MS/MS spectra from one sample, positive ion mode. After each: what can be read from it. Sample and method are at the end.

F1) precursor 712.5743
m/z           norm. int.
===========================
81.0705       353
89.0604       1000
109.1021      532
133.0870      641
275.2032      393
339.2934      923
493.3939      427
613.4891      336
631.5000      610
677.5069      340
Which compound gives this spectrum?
Small ions: 89.0604 C4H9O2+, 81.0705 C6H9+. Often a marker: 89.0604 (polyethylene glycol unit); isomers are possible. No formula scored well. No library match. The spectrum may be mixed. Retention 3.5 min. Energy setting: 35.

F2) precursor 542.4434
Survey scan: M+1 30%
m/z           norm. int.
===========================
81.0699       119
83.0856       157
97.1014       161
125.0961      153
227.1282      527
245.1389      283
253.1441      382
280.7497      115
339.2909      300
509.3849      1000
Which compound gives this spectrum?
Tentative formulas, best first: C31H60NO6+, score 0.69. Under C31H60NO6+: fragments: 339.2909 C21H39O3+, 253.1441 C14H21O4+, 245.1389 C12H21O5+, 227.1282 C12H19O4+, 125.0961 C8H13O+, 97.1014 C7H13+, 83.0856 C6H11+, 81.0699 C6H9+. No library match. Retention 3.4 min. Energy setting: 35.

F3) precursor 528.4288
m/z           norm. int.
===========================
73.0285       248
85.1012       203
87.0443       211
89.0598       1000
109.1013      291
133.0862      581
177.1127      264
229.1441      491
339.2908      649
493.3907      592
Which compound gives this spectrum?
Tentative composition C30H58NO6+. The spectrum may be mixed. Retention 3.4 min. Energy setting: 35.
Peak formulas, by exact mass: 73.0285 C3H5O2+; 85.1012 C6H13+; 87.0443 C4H7O2+; 109.1013 C8H13+; 229.1441 C12H21O4+; 339.2908 C21H39O3+; 493.3907 C30H53O5+

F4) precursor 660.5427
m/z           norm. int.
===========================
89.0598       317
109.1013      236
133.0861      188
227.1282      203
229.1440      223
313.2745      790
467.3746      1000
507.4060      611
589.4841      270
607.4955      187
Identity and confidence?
Tentative composition C37H74NO8+. The spectrum may be mixed. Retention 3.4 min. Energy setting: 35.
Peak formulas, by exact mass: 109.1013 C8H13+; 227.1282 C12H19O4+; 229.1440 C12H21O4+; 313.2745 C19H37O3+; 589.4841 C37H65O5+; 607.4955 C37H67O6+

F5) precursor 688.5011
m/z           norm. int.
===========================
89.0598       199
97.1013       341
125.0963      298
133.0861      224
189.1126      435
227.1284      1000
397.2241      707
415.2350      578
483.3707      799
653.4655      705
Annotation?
Tentative composition C37H70NO10+. The spectrum may be mixed. Retention 3.3 min. Energy setting: 35.
Peak formulas, by exact mass: 97.1013 C7H13+; 125.0963 C8H13O+; 189.1126 C9H17O4+; 227.1284 C12H19O4+; 653.4655 C37H65O9+

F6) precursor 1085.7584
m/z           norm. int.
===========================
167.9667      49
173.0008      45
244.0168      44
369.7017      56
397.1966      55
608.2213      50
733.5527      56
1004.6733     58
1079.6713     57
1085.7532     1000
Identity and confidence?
Tentative composition C54H110NaO19+. This ion alone may not settle the call. Retention 3.4 min. Energy setting: 35.

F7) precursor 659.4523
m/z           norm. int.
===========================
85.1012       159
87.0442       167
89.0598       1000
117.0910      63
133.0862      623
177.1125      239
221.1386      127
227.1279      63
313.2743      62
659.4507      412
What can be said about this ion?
Tentative composition C39H63O8+. This spectrum alone may not be enough to confirm it. The spectrum may be mixed. Retention 3.4 min. Energy setting: 35.
Chance of each structure for C39H62O8 [M+H]+: C=CC=CCCC1OC2CCC3(C)OC4C(O)CC5(C)OC(CCC=C(C)C(C)=CCO)C(C)CC5OC4CC3OC2CCC1(C)O 26%; something else 74%
Peak formulas, by exact mass: 85.1012 C6H13+; 87.0442 C4H7O2+; 117.0910 C6H13O2+; 227.1279 C12H19O4+; 313.2743 C19H37O3+; 659.4507 precursor

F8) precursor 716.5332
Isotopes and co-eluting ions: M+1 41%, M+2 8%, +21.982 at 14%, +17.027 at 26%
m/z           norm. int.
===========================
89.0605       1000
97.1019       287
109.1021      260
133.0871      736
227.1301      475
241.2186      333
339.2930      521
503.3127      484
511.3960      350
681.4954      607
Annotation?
Losses from the precursor: H2O + NH3 to 681.4954. Small ions: 97.1019 C7H13+. No formula scored well. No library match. Retention 3.3 min. Energy setting: 35.

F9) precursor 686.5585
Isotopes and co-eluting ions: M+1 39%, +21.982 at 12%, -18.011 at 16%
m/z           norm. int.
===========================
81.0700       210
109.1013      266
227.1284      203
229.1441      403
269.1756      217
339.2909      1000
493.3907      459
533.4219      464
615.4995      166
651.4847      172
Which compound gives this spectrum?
Tentative composition C39H76NO8+. Retention 3.4 min. Energy setting: 35.
Peak formulas, by exact mass: 81.0700 C6H9+; 109.1013 C8H13+; 227.1284 C12H19O4+; 229.1441 C12H21O4+; 269.1756 C15H25O4+; 339.2909 C21H39O3+; 615.4995 C39H67O5+

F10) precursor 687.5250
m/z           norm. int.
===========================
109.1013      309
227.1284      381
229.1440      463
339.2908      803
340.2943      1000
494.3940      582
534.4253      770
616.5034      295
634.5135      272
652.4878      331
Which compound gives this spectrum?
Losses from the precursor: H2O + NH3 to 652.4878. Small ions: 109.1013 C8H13+. No formula scored well. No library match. The spectrum may be mixed. Retention 3.4 min. Energy setting: 35.

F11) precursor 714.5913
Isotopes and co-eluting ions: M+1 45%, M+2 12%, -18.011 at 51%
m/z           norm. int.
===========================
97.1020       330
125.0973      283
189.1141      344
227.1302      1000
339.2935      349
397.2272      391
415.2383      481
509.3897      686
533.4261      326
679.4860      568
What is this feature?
No formula scored well. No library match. Retention 3.4 min. Energy setting: 35.

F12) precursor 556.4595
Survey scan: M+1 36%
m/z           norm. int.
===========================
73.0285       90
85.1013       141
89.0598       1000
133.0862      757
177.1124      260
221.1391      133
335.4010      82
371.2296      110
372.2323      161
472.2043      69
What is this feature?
Small ions: 133.0862 C6H13O3+, 89.0598 C4H9O2+, 85.1013 C6H13+, 73.0285 C3H5O2+. Often a marker: 133.0862 (polyethylene glycol unit), 89.0598 (polyethylene glycol unit); isomers are possible. No formula scored well. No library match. Retention 3.4 min. Energy setting: 35.

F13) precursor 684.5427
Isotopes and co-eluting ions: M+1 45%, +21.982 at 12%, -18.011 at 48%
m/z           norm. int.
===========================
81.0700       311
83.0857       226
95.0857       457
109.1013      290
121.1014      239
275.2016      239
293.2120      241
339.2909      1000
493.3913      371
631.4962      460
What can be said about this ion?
C39H74NO8+; most likely C39H70O8 as [M+NH4]+. No structure assigned. This ion alone may not settle the call. Retention 3.4 min. Energy setting: 35.
Peak formulas, by exact mass: 81.0700 C6H9+; 83.0857 C6H11+; 95.0857 C7H11+; 109.1013 C8H13+; 275.2016 C18H27O2+; 293.2120 C18H29O3+; 339.2909 C21H39O3+; 631.4962 C39H67O6+

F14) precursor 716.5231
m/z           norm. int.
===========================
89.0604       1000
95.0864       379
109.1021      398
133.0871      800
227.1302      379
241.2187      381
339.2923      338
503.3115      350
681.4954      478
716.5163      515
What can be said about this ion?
Small ions: 89.0604 C4H9O2+. Often a marker: 89.0604 (polyethylene glycol unit); isomers are possible. No formula scored well. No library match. The spectrum may be mixed. Retention 3.5 min. Energy setting: 35.

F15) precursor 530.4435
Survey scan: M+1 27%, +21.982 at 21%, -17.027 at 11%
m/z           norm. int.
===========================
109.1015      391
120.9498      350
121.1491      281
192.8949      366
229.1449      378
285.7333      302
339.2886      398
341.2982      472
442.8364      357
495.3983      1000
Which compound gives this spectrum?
Tentative composition C30H60NO6+. This scan alone may not settle the call. Some main peaks are unassigned, so the spectrum may be mixed. Retention 3.4 min. Energy setting: 35.

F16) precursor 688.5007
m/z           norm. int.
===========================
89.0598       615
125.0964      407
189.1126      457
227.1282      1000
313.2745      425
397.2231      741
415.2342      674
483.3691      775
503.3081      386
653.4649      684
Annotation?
Small ions: 125.0964 C8H13O+, 89.0598 C4H9O2+. Often a marker: 89.0598 (polyethylene glycol unit); isomers are possible. No formula scored well. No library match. The spectrum may be mixed. Retention 3.4 min. Energy setting: 35.

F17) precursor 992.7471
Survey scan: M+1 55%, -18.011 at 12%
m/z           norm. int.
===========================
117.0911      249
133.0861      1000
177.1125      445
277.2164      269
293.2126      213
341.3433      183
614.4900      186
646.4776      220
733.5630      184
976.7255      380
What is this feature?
Tentatively CCCCCCCCCCCCCCCCCCOCCOCCOCCOCCOCCOCCOCCOCCOCCOCCOCCOCCOCCOCCOCCOCCO or a related isomer (C50H102O17, [M+NH4]+). This scan alone may not settle the call. Retention 3.5 min. Energy setting: 35.
Chance of each structure for C50H102O17 [M+NH4]+: CCCCCCCCCCCCCCCCCCOCCOCCOCCOCCOCCOCCOCCOCCOCCOCCOCCOCCOCCOCCOCCOCCO 36%; CC(C)CCCCCCCCCCCCCCCOCCOCCOCCOCCOCCOCCOCCOCCOCCOCCOCCOCCOCCOCCOCCOCCO 4%; something else 60%
Peak formulas, by exact mass: 117.0911 C6H13O2+; 133.0861 C6H13O3+; 177.1125 C8H17O4+; 277.2164 C18H29O2+; 293.2126 C18H29O3+

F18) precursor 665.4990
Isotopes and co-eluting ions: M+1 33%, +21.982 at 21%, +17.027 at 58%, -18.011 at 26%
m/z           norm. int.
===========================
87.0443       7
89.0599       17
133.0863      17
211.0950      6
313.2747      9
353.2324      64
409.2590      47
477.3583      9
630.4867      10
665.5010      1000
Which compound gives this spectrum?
Small ions: 133.0863 C6H13O3+, 89.0599 C4H9O2+, 87.0443 C4H7O2+. Often a marker: 133.0863 (polyethylene glycol unit), 89.0599 (polyethylene glycol unit); isomers are possible. No formula scored well. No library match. Retention 3.3 min. Energy setting: 35.

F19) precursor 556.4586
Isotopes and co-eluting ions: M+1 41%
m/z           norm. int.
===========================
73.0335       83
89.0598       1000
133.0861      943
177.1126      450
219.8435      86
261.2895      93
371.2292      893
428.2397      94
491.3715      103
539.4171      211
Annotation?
Small ions: 133.0861 C6H13O3+, 89.0598 C4H9O2+. Often a marker: 133.0861 (polyethylene glycol unit), 89.0598 (polyethylene glycol unit); isomers are possible. No formula scored well. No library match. Retention 3.4 min. Energy setting: 35.

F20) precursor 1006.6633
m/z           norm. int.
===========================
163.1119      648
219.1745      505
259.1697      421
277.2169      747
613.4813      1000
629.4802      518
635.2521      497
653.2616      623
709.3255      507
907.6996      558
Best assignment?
Small ions: 163.1119 C11H15O+. No formula scored well. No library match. Retention 3.4 min. Energy setting: 35.

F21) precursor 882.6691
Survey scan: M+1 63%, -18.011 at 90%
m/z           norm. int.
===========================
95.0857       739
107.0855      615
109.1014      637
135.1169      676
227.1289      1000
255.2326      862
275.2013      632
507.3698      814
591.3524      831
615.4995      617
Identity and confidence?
Small ions: 109.1014 C8H13+, 107.0855 C8H11+, 95.0857 C7H11+. No formula scored well. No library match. Retention 3.3 min. Energy setting: 35.

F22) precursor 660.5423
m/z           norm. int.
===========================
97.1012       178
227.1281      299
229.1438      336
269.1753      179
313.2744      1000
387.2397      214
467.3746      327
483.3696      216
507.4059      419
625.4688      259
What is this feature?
Tentative composition C37H74NO8+. The spectrum may be mixed. Retention 3.3 min. Energy setting: 35.
Peak formulas, by exact mass: 97.1012 C7H13+; 227.1281 C12H19O4+; 229.1438 C12H21O4+; 269.1753 C15H25O4+; 313.2744 C19H37O3+

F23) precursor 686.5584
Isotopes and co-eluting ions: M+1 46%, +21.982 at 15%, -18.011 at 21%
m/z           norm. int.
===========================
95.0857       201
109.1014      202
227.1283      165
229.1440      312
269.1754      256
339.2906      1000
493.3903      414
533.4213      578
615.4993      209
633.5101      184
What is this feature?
Tentative composition C39H76NO8+. Retention 3.3 min. Energy setting: 35.
Peak formulas, by exact mass: 95.0857 C7H11+; 109.1014 C8H13+; 227.1283 C12H19O4+; 229.1440 C12H21O4+; 269.1754 C15H25O4+; 339.2906 C21H39O3+; 615.4993 C39H67O5+; 633.5101 C39H69O6+

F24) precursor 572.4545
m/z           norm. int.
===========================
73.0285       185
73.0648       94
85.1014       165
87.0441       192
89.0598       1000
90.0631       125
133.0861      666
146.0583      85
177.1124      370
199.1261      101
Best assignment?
Tentative formulas, best first: C32H62NO7+, score 0.61. Under C32H62NO7+: peaks explained: 87.0441 C4H7O2+, 85.1014 C6H13+, 73.0648 C4H9O+, 73.0285 C3H5O2+. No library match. The spectrum may be mixed. Retention 3.3 min. Energy setting: 35.

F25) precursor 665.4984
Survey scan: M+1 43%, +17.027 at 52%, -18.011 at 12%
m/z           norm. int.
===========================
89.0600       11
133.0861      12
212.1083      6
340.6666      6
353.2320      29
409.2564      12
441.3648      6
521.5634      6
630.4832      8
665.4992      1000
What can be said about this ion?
C37H70NaO8+; most likely C37H70O8 as [M+Na]+. No structure assigned. This scan alone may not settle the call. Retention 3.4 min. Energy setting: 35.
Peak formulas, by exact mass: 353.2320 C20H33O5+; 409.2564 C21H38NaO6+; 665.4992 precursor

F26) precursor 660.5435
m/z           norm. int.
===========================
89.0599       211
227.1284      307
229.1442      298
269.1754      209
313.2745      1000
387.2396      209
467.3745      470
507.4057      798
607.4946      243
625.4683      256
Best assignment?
Tentative composition C37H74NO8+. The spectrum may be mixed. Retention 3.3 min. Energy setting: 35.
Peak formulas, by exact mass: 227.1284 C12H19O4+; 229.1442 C12H21O4+; 269.1754 C15H25O4+; 313.2745 C19H37O3+; 607.4946 C37H67O6+

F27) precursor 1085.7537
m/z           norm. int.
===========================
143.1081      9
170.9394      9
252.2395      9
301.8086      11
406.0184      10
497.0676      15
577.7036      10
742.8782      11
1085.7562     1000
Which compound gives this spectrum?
Tentative composition C54H110NaO19+. This ion alone may not settle the call. Retention 3.3 min. Energy setting: 35.

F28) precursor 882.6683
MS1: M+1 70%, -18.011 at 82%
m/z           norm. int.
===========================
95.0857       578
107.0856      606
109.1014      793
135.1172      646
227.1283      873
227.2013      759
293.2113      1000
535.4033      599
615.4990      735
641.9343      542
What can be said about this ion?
Small ions: 109.1014 C8H13+, 107.0856 C8H11+, 95.0857 C7H11+. No formula scored well. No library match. Retention 3.4 min. Energy setting: 35.

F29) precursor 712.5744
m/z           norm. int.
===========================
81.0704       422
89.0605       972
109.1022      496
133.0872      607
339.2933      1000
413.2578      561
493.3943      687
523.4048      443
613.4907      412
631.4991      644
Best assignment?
Tentative composition C41H78NO8+. This scan alone may not settle the call. The spectrum may be mixed. Retention 3.4 min. Energy setting: 35.
Peak formulas, by exact mass: 81.0704 C6H9+; 109.1022 C8H13+; 339.2933 C24H37N+•

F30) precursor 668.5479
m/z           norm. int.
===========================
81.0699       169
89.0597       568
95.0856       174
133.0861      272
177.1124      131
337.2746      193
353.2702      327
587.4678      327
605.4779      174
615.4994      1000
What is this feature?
C39H74NO7+; most likely C39H70O7 as [M+NH4]+. No structure assigned. The spectrum may be mixed. Retention 3.3 min. Energy setting: 35.
Peak formulas, by exact mass: 81.0699 C6H9+; 95.0856 C7H11+; 337.2746 C21H37O3+; 353.2702 C21H37O4+; 587.4678 C37H63O5+; 605.4779 C37H65O6+; 615.4994 C39H67O5+

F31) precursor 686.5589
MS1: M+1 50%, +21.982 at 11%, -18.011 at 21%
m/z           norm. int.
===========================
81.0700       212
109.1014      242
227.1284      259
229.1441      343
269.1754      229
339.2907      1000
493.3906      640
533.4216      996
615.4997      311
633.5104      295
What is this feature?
Tentative composition C39H76NO8+. Retention 3.4 min. Energy setting: 35.
Peak formulas, by exact mass: 81.0700 C6H9+; 109.1014 C8H13+; 227.1284 C12H19O4+; 229.1441 C12H21O4+; 269.1754 C15H25O4+; 339.2907 C21H39O3+; 615.4997 C39H67O5+; 633.5104 C39H69O6+

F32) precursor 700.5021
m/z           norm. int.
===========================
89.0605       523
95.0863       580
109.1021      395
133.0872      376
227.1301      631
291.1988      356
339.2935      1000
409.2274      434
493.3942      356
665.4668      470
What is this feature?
Small ions: 95.0863 C7H11+, 89.0605 C4H9O2+. Often a marker: 89.0605 (polyethylene glycol unit); isomers are possible. No formula scored well. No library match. The spectrum may be mixed. Retention 3.4 min. Energy setting: 35.

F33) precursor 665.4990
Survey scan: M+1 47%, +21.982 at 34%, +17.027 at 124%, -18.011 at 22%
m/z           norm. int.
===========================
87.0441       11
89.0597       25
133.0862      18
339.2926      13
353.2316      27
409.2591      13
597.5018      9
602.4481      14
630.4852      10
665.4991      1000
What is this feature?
C37H70NaO8+; most likely C37H70O8 as [M+Na]+. No structure assigned. This scan alone may not settle the call. Retention 3.4 min. Energy setting: 35.
Peak formulas, by exact mass: 87.0441 C4H7O2+; 665.4991 precursor

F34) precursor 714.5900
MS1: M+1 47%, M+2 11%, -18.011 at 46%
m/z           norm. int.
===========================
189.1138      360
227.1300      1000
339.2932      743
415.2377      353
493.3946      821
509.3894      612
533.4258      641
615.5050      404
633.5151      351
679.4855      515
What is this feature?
No formula scored well. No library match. Retention 3.5 min. Energy setting: 35.

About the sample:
Organism: Homo sapiens
MS platform: Obitrap ID-X Tribrid
Method: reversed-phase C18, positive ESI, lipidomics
Decomposition stage: Fresh
Clinical group: deceased body donor
Time: 2-10 days (fresh, pre-placement)
Material: tibial bone
Data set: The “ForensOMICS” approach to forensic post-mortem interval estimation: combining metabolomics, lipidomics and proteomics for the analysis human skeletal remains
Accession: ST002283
